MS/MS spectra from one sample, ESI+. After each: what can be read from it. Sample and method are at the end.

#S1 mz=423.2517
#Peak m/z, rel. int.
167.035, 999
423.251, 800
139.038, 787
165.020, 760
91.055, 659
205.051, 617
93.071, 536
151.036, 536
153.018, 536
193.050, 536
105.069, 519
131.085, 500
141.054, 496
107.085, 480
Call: By mass alone: 105.069 C8H9+, 93.071 C7H9+. Retention 10.8 min.

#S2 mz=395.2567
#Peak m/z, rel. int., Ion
139.038, 999, C7H7O3+
395.261, 430, C26H35O3+ (precursor)
165.054, 264, C9H9O3+
131.086, 200, C10H11+
217.089, 192, 
253.098, 189, 
121.099, 180, 
143.086, 180, C11H11+
163.038, 168, C9H7O3+
269.225, 165, C20H29+
117.071, 145, C9H9+
89.062, 142, 
171.116, 142, C13H15+
269.233, 142, 
Call: Ion formula probably C26H35O3+. (p = 0.67). Retention 10.9 min.

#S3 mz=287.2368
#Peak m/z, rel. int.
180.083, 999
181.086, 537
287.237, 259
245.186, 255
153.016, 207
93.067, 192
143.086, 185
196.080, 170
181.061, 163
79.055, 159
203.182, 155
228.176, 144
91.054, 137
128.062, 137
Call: Ion formula probably C20H31O+. Some main peaks are unassigned, so the spectrum may be mixed. Retention 10.9 min.

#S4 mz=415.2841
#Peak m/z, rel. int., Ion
153.018, 999, C7H5O4+
95.085, 325, C7H11+
139.039, 273, C7H7O3+
109.101, 194, C8H13+
81.070, 187, C6H9+
181.048, 120, 
93.070, 112, C7H9+
165.056, 106, 
121.101, 79, C9H13+
154.021, 78, 
123.116, 77, C9H15+
107.085, 75, C8H11+
67.054, 62, C5H7+
127.039, 61, C6H7O3+
Call: Ion C26H39O4+, likely [M+H]+ of C26H38O4; structure open. (p = 0.78). Retention 11.1 min.
Chance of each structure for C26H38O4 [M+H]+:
- 16% CCCCCC=CCC=CCCCCC=CCCCC(=O)c1c(O)cc(O)cc1O (in silico)
- 84% other

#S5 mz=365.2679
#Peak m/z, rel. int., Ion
365.270, 999, C22H37O4+ (precursor)
139.039, 927, C7H7O3+
155.034, 614, C7H7O4+
165.054, 298, C9H9O3+
137.060, 131, C8H9O2+
123.044, 90, C7H7O2+
127.038, 82, 
153.055, 61, C8H9O3+
95.087, 56, 
156.041, 53, 
156.035, 52, 
119.050, 49, 
140.042, 45, 
109.103, 43, 
Call: Tentatively 1-(2,4,6-trihydroxyphenyl)hexadecan-1-one, CCCCCCCCCCCCCCCC(=O)c1c(O)cc(O)cc1O or a related isomer (C22H36O4, [M+H]+). Class: Organooxygen compounds. (p = 0.53). Retention 11.1 min.
Chance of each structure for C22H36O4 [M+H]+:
- 53% 1-(2,4,6-trihydroxyphenyl)hexadecan-1-one, CCCCCCCCCCCCCCCC(=O)c1c(O)cc(O)cc1O
- 19% 1-(2,3,4-trihydroxyphenyl)hexadecan-1-one, CCCCCCCCCCCCCCCC(=O)c1ccc(O)c(O)c1O
- 28% other

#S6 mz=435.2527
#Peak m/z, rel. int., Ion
205.049, 999, C11H9O4+
153.018, 566, C7H5O4+
231.064, 287, C13H11O4+
435.257, 233, C28H35O4+ (precursor)
81.070, 177, C6H9+
93.069, 160, C7H9+
206.051, 159, 
95.086, 151, C7H11+
179.035, 144, 
79.054, 130, C6H7+
91.054, 130, C7H7+
131.086, 130, C10H11+
133.101, 117, C10H13+
105.069, 109, C8H9+
Call: Ion formula probably C28H35O4+. (p = 0.53). Retention 11.2 min.
Chance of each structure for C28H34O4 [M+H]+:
- 17% CCC=CCC=CCC=CCC=CCC=CCCCc1cc(=O)c2c(O)cc(O)cc2o1
- 83% other

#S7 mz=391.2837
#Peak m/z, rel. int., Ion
153.018, 999, C7H5O4+
391.283, 225, C24H39O4+ (precursor)
139.039, 141, C7H7O3+
154.020, 57, 
155.033, 52, 
181.050, 49, C9H9O4+
165.053, 44, 
Call: Ion C24H39O4+, likely [M+H]+ of C24H38O4; structure open. (p = 0.76). Retention 11.2 min.
Chance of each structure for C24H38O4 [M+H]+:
- 17% 1-(2,4,6-trihydroxyphenyl)octadec-13-en-1-one, CCCCC=CCCCCCCCCCCCC(=O)c1c(O)cc(O)cc1O
- 83% other

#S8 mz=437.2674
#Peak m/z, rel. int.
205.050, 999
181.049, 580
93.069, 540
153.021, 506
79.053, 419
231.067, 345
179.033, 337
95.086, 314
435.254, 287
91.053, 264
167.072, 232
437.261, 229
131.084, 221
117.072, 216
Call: Ion formula probably C28H37O4+. Retention 11.4 min.

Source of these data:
Organism: Dictyotales
Instrument: UHPLC-ESI-MS qTof
Preparation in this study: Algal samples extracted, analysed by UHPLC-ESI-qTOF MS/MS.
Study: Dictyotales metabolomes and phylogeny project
